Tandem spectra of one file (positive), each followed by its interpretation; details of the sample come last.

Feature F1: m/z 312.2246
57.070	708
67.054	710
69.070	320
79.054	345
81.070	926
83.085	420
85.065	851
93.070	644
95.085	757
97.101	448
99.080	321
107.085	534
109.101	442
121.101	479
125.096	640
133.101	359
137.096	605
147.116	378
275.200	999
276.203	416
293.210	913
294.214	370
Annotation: Ion formula probably C18H31O4+. What was isolated is the M+1 isotope of that ion. RT 4.8 min.

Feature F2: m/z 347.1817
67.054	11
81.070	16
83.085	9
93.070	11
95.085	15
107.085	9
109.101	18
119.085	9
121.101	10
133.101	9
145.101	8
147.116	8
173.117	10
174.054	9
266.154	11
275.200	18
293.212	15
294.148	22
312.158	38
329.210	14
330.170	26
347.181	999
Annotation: Ion formula probably C18H28NaO5+. This ion alone may not settle the call. RT 4.8 min.
Assigned peaks: 347.181: C18H28NaO5+ (precursor); 173.117: C9H17O3+ (loss of C9H11NaO2); 147.116: C11H15+; 145.101: C11H13+; 119.085: C9H11+; 109.101: C8H13+; 107.085: C8H11+; 95.085: C7H11+; 93.070: C7H9+; 83.085: C6H11+; 81.070: C6H9+; 67.054: C5H7+

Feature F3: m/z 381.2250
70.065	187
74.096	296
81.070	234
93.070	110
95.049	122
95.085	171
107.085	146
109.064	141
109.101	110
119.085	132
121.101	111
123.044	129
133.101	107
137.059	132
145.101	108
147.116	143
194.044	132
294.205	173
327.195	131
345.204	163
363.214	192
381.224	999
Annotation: Mass differences fit H2O to 363.214, 2 H2O to 345.204. Small ions: 147.116 C11H15+, 145.101 C11H13+, 137.059 C8H9O2+, 123.044 C7H7O2+, 119.085 C9H11+, 109.101 C8H13+, 109.064 C7H9O+, 107.085 C8H11+, 95.085 C7H11+, 95.049 C6H7O+, 93.070 C7H9+, 81.070 C6H9+, 74.096 C4H12N+, 70.065 C4H8N+. Often a marker: 70.065 (proline immonium); isomers are possible. RT 4.8 min.

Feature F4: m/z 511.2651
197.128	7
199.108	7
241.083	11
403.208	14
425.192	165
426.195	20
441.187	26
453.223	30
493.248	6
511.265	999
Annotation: Ion formula probably C28H40NaO7+. RT 4.7 min.
Possible structures for C28H40O7 [M+Na]+ (probability): Isocochlioquinone c, CCC(C)C(=O)C(C)c1cc(O)c2c(c1O)OC1(C)CCC3OC(C(C)(C)O)CCC3(C)C1C2=O 0.05; CC(=O)C1=C(O)C(CC=C(C)C)(CC2OC2(C)C)C(=O)C2(CC3C(CCC3(C)O)C(C)(O)C2)C1=O (in silico) 0.04; CC(=O)C1=C(O)C(CC=C(C)C)(CC=C(C)C)C(=O)C2(CC3C(CCC3(C)O)C(C)(OO)C2)C1=O 0.03; not listed 0.88
Assigned peaks: 511.265: C28H40NaO7+ (precursor); 453.223: C25H34NaO6+ (loss of C3H6O); 441.187: C23H30NaO7+ (loss of C5H10); 425.192: C23H30NaO6+ (loss of C5H10O); 403.208: C21H32NaO6+ (loss of C7H8O); 241.083: C13H14NaO3+; 199.108: C12H16NaO+

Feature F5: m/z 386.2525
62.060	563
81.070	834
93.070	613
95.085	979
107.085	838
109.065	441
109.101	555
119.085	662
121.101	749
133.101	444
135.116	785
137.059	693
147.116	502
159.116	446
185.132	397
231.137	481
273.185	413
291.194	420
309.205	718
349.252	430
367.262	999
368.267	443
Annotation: Ion formula probably C20H36NO6+. RT 4.9 min.
Assigned peaks: 309.205: C18H29O4+ (loss of C2H7NO2); 291.194: C18H27O3+ (loss of C2H9NO3); 273.185: C18H25O2+ (loss of C2H11NO4); 185.132: C14H17+; 159.116: C12H15+; 147.116: C11H15+; 137.059: C8H9O2+; 135.116: C10H15+; 119.085: C9H11+; 109.101: C8H13+; 109.065: C7H9O+; 107.085: C8H11+; 95.085: C7H11+; 93.070: C7H9+; 81.070: C6H9+

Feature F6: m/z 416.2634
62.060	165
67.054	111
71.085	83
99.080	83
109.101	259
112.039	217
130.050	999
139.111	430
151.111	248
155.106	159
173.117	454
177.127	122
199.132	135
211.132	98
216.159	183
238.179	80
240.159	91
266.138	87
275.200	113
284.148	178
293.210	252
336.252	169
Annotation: C21H38NO7+; most likely C21H37NO7 as [M+H]+. No structure assigned. This scan alone may not settle the call. RT 4.8 min.
Assigned peaks: 336.252: C20H34NO3+ (loss of CH4O4); 293.210: C18H29O3+ (loss of C3H9NO4); 284.148: C14H22NO5+ (loss of C7H16O2); 275.200: C18H27O2+ (loss of C3H11NO5); 240.159: C13H22NO3+ (loss of C8H16O4); 238.179: C14H24NO2+ (loss of C7H14O5); 216.159: C11H22NO3+; 211.132: C12H19O3+; 199.132: C11H19O3+; 177.127: C12H17O+; 173.117: C9H17O3+; 155.106: C9H15O2+; 151.111: C10H15O+; 139.111: C9H15O+; 130.050: C5H8NO3+; 112.039: C5H6NO2+; 109.101: C8H13+; 99.080: C6H11O+; 71.085: C5H11+; 67.054: C5H7+; 62.060: C2H8NO+

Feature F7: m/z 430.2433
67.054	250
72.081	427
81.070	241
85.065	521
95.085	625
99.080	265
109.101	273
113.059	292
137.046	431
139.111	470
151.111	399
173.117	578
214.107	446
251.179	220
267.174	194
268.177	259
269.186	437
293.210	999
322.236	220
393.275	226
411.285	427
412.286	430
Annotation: Ion formula probably C22H32N5O4+. This scan alone may not settle the call. RT 4.9 min.
Assigned peaks: 293.210: C18H29O3+ (loss of C4H3N5O); 269.186: C14H25N2O3+ (loss of C8H7N3O); 268.177: C12H22N5O2+ (loss of C10H10O2); 267.174: C19H23O+ (loss of C3H9N5O3); 251.179: C19H23+ (loss of C3H9N5O4); 214.107: C10H16NO4+; 173.117: C9H17O3+; 151.111: C10H15O+; 139.111: C9H15O+; 137.046: C5H5N4O+; 113.059: C6H9O2+; 109.101: C8H13+; 99.080: C6H11O+; 95.085: C7H11+; 85.065: C5H9O+; 81.070: C6H9+; 72.081: C4H10N+; 67.054: C5H7+

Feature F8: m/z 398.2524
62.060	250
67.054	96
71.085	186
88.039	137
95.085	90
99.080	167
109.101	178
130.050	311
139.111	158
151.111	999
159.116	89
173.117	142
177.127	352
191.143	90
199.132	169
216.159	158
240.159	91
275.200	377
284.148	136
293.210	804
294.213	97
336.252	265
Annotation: C21H36NO6+; most likely C21H35NO6 as [M+H]+. No structure assigned. RT 4.9 min.
Assigned peaks: 336.252: C20H34NO3+ (loss of CH2O3); 293.210: C18H29O3+ (loss of C3H7NO3); 284.148: C14H22NO5+ (loss of C7H14O); 275.200: C18H27O2+ (loss of C3H9NO4); 240.159: C13H22NO3+ (loss of C8H14O3); 216.159: C11H22NO3+ (loss of C10H14O3); 199.132: C11H19O3+ (loss of C10H17NO3); 191.143: C13H19O+; 177.127: C12H17O+; 173.117: C9H17O3+; 159.116: C12H15+; 151.111: C10H15O+; 139.111: C9H15O+; 130.050: C5H8NO3+; 109.101: C8H13+; 99.080: C6H11O+; 95.085: C7H11+; 88.039: C3H6NO2+; 71.085: C5H11+; 67.054: C5H7+; 62.060: C2H8NO+

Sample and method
Organism or sample type: Alternaria
Mass spectrometer: Q Exactive
Run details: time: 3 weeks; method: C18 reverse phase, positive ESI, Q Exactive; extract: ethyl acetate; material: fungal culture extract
Dataset: Chemical and Genetic Fungal Diversity
